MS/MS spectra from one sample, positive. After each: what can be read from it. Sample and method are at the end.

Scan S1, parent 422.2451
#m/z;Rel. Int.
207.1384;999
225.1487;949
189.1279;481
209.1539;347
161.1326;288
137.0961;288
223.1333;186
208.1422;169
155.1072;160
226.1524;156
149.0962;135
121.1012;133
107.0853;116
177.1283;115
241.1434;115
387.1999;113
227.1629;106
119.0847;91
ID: Formula candidates: C25H32N3O3+ (score 0.24, explains 96%). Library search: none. Retention time: 0.4 min.

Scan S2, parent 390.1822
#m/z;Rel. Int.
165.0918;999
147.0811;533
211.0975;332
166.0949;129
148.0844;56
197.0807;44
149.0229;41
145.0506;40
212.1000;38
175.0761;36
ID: Formula candidates: C20H25FN3O4+ (score 0.14, explains 98%). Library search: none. Retention time: 0.4 min.

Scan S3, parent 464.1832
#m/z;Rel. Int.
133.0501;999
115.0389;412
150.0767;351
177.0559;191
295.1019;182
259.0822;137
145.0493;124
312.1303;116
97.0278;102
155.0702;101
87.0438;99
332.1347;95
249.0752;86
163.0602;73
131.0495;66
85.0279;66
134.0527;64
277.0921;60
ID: Low-mass fragments fit 87.0438 C4H7O2+. Formula candidates: C25H26N3O6+ (score 0.10, explains 97%). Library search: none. Retention time: 0.4 min.

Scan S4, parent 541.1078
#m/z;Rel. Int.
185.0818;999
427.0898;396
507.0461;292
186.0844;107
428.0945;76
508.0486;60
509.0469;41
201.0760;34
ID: No confident formula. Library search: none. Retention time: 0.4 min.

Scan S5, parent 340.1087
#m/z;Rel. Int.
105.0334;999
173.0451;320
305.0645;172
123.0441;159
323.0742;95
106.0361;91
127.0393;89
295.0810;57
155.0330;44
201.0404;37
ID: Formula candidates: C15H19FN3O3S+ (score 0.46, explains 98%). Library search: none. Retention time: 0.4 min.

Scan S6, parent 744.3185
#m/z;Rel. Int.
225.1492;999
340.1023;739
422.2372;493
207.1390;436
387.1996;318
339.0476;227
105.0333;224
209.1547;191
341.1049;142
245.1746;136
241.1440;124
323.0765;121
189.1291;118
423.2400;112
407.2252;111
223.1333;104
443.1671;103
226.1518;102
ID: Formula candidates: C45H46NO9+ (score 0.15, explains 97%); C38H50NO14+ (score 0.10, explains 97%). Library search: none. Retention time: 0.4 min.

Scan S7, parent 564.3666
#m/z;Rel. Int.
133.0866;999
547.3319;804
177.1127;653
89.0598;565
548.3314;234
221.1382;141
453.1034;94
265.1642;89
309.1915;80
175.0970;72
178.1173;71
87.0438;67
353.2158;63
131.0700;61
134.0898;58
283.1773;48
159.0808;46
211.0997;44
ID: Low-mass fragments fit 89.0598 C4H9O2+, 87.0438 C4H7O2+. Commonly read as 89.0598 (polyethylene glycol unit), though other structures fit. No confident formula. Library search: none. Retention time: 0.5 min.

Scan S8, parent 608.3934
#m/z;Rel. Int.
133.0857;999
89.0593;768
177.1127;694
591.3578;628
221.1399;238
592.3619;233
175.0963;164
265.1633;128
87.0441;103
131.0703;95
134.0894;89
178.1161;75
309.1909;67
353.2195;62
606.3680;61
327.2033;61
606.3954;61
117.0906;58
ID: Likely HO-PEG13-OH, OCCOCCOCCOCCOCCOCCOCCOCCOCCOCCOCCOCCOCCO (C26H54O14, [M+NH4]+). Class: Organooxygen compounds. Retention time: 0.5 min.
Peak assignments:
  591.3578 C26H55O14+
  309.1909 C14H29O7+
  265.1633 C12H25O6+
  221.1399 C10H21O5+
  177.1127 C8H17O4+
  175.0963 C8H15O4+
  133.0857 C6H13O3+
  131.0703 C6H11O3+
  117.0906 C6H13O2+
  89.0593 C4H9O2+
  87.0441 C4H7O2+
Ranked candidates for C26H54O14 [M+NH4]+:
  0.85 HO-PEG13-OH, OCCOCCOCCOCCOCCOCCOCCOCCOCCOCCOCCOCCOCCO
  0.15 something else

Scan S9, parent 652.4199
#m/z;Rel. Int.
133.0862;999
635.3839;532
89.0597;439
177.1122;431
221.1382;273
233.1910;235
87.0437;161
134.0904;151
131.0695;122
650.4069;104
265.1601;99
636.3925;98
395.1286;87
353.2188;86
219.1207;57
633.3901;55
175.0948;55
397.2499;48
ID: Tentative composition C32H62NO12+. This spectrum alone may not be enough to confirm it. Retention time: 0.5 min.
Peak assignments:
  636.3925 C31H58NO12+
  265.1601 C19H21O+
  233.1910 C16H25O+
  221.1382 C10H21O5+
  219.1207 C10H19O5+
  177.1122 C8H17O4+
  175.0948 C8H15O4+
  133.0862 C6H13O3+
  131.0695 C6H11O3+
  89.0597 C4H9O2+
  87.0437 C4H7O2+
Ranked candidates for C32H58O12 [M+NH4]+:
  0.12 CC(C)(C)c1ccc(OCCOCCOCCOCCOCCOCCOCCOCCOCCOCCOCCO)cc1 (in silico)
  0.88 something else

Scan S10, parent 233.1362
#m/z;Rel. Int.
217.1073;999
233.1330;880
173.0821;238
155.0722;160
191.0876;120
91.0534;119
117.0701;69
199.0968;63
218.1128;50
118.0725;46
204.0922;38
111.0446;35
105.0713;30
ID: Neutral losses: C3H6 to 191.0876. Low-mass fragments fit 117.0701 C9H9+. Formula candidates: C11H21O5+ (score 0.25, explains 59%). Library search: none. Retention time: 0.5 min.

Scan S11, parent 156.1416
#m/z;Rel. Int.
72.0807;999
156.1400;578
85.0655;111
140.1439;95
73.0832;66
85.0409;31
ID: No confident formula. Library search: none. Retention time: 0.6 min.

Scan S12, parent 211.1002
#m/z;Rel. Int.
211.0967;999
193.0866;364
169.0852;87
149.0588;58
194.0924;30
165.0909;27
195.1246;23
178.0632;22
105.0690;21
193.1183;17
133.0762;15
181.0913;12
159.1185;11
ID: Formula candidates: C8H19O4S+ (score 0.13, explains 33%). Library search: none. Retention time: 0.7 min.

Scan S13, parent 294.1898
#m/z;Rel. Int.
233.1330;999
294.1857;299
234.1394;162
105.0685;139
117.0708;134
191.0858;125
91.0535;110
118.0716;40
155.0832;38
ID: Formula candidates: C17H28NOS+ (score 0.12, explains 59%). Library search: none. Retention time: 0.9 min.

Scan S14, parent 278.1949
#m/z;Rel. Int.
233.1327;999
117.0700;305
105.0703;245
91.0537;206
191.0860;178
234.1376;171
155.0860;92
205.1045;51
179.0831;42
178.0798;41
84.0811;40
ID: Formula candidates: C17H28NS+ (score 0.19, explains 63%). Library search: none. Retention time: 1.2 min.

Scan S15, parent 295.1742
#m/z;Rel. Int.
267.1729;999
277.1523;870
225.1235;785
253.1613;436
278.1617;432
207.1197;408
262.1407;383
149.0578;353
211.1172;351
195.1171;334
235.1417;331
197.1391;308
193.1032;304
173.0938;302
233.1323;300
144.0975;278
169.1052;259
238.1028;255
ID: Neutral losses: C2H2O to 253.1613. No confident formula. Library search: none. Retention time: 1.5 min.

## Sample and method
Source given for the study: eudicotyledons
Acquired on: Maxis II q-TOF
Preparation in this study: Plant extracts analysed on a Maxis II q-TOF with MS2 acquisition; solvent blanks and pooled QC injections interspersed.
Sample metadata: material: stem
Dataset: Various plant parts
